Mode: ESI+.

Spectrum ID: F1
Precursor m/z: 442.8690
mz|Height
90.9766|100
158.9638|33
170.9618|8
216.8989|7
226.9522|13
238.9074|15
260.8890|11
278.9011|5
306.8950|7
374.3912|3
Reads as inorganic or metal-containing ion. RT 0.6 min.

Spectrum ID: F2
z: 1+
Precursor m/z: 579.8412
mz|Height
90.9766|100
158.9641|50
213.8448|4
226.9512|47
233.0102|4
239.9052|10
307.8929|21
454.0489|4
Reads as inorganic or metal-containing ion. RT 0.6 min.

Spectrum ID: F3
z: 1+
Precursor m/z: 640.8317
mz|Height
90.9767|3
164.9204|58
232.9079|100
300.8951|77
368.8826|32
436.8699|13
Reads as inorganic or metal-containing ion. RT 0.6 min.

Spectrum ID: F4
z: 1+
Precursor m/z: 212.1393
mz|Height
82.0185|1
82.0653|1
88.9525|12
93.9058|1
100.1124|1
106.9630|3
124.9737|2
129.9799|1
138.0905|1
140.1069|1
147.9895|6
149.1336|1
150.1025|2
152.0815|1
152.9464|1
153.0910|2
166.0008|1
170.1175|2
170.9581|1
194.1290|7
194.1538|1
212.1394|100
Ion formula probably C10H18N3O2+. This ion alone may not settle the call. RT 2.7 min.

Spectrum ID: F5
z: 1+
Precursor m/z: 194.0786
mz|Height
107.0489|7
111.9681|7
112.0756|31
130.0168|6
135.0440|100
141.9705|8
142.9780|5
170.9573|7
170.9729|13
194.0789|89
C8H13NNaO3+; most likely C8H13NO3 as [M+Na]+. No structure assigned. This ion alone may not settle the call. RT 2.9 min.

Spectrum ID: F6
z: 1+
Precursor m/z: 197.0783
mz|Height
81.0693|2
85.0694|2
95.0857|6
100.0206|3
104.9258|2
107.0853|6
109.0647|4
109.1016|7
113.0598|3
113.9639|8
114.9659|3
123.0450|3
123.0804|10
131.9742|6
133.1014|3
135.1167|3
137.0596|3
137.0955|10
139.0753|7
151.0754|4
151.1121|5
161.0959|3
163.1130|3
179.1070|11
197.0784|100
Ion formula probably C8H14NaO4+. RT 4.1 min.

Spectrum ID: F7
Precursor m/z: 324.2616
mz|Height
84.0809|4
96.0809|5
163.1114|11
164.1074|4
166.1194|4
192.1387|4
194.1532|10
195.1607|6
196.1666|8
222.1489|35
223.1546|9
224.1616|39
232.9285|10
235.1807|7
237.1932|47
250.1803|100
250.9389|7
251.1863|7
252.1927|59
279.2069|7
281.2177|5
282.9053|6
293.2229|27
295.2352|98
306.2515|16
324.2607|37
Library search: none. No confident formula. Neutral losses: H2O to 306.2515. By mass alone: 96.0809 C6H10N+. RT 4.1 min.

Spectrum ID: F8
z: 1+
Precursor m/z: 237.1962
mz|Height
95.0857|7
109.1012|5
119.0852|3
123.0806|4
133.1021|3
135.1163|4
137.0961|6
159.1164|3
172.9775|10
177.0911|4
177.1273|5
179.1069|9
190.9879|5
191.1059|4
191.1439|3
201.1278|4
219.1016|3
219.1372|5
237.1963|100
The ion is C14H25N2O+. This ion alone may not settle the call. RT 6.7 min.

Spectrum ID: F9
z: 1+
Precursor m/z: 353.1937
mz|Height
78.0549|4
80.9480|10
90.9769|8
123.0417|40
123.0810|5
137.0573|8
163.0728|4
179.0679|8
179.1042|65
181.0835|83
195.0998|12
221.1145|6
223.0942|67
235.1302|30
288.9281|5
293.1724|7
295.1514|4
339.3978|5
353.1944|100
Peaks explained: 223.0942 C10H16NaO4+, 181.0835 C8H14NaO3+, 179.1042 C9H16NaO2+, 123.0417 C5H8NaO2+. C17H30NaO6+; most likely C17H30O6 as [M+Na]+. No structure assigned. RT 6.9 min.

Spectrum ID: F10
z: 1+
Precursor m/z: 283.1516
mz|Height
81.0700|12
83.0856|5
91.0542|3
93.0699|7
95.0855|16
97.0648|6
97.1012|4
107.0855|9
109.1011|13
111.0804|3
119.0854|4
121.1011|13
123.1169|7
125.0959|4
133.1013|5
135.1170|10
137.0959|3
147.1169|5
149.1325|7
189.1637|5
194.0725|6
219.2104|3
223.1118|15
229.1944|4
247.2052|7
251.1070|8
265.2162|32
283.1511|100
The ion is C13H24NaO5+. This ion alone may not settle the call. RT 10.1 min.

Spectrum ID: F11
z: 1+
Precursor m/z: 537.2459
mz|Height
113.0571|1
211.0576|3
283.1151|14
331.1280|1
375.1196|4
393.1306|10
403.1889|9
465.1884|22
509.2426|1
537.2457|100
Assigned ions: 465.1884 C25H30NaO7+, 403.1889 C24H28NaO4+, 393.1306 C21H22NaO6+, 283.1151 C12H20NaO6+. Ion formula probably C29H38NaO8+. RT 10.4 min.

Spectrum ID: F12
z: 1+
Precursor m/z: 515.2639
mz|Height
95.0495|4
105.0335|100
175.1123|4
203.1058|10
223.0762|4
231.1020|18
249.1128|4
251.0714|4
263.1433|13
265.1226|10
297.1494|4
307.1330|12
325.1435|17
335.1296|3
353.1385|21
Fragments: 353.1385 C21H21O5+, 105.0335 C7H5O+. Ion formula probably C29H39O8+. RT 10.4 min.

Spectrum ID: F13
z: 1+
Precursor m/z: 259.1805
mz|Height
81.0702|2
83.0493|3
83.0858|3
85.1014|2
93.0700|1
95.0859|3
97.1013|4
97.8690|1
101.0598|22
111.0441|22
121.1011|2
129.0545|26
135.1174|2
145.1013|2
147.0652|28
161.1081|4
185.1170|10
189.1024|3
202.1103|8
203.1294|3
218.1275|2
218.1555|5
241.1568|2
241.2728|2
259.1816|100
The ion is C16H23N2O+. This scan alone may not settle the call. RT 10.5 min.

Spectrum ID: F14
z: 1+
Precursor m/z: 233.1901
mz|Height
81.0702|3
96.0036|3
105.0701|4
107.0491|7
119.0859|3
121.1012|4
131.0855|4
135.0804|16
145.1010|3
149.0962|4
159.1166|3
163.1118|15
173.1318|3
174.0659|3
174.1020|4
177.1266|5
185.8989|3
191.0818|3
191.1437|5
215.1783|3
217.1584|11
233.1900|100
The ion is C16H25O+. This scan alone may not settle the call. RT 10.5 min.

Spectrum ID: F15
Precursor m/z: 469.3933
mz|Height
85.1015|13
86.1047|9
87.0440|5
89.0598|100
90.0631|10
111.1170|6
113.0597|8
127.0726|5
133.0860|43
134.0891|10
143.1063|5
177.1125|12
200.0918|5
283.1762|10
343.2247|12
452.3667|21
C24H54NO7+; most likely C24H50O7 as [M+NH4]+. No structure assigned. Class: Organooxygen compounds. What was isolated is the M+1 isotope of that ion. RT 10.9 min.

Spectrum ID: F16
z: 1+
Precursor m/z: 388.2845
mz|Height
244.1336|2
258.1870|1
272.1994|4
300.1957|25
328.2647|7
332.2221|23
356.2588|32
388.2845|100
Fragment formulas: 356.2588 C23H34NO2+, 332.2221 C20H30NO3+, 300.1957 C19H26NO2+. C24H38NO3+; most likely C24H37NO3 as [M+H]+. No structure assigned. RT 11.4 min.

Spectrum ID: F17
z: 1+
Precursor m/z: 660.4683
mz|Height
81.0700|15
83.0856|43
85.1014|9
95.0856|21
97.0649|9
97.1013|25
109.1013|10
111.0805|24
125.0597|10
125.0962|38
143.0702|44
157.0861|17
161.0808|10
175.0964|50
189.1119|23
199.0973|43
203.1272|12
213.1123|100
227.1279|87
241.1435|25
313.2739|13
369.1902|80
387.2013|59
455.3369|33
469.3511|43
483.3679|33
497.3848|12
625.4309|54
Ion formula probably C35H66NO10+. RT 11.5 min.

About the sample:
Source given for the study: environmental samples
Mass spectrometer: Q Exactive
Preparation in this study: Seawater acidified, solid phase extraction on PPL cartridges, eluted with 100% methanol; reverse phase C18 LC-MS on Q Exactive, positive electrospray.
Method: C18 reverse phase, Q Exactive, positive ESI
Extract: solid phase extraction (PPL), methanol
Material: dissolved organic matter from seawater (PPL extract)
Title: Lab ETNP 2017 and 2018
